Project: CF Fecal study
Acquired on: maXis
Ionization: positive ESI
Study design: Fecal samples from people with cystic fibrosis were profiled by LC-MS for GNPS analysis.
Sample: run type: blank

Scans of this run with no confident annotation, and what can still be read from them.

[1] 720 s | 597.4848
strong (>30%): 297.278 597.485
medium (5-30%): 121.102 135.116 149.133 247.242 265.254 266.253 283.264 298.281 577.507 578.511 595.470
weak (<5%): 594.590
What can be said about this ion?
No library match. No formula scored well. Fragments with one fitting formula: 149.133 C11H17+, 135.116 C10H15+, 121.102 C9H13+.

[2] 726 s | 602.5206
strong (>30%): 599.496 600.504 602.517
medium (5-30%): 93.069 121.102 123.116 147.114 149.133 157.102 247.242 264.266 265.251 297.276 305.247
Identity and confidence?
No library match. No formula scored well. Fragments with one fitting formula: 149.133 C11H17+, 93.069 C7H9+.

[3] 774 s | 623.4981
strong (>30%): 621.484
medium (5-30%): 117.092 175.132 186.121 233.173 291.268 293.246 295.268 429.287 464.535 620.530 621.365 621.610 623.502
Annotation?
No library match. Formula candidates: C36H67N2O6+ 0.17. Fragments with one fitting formula: 117.092 C6H13O2+.
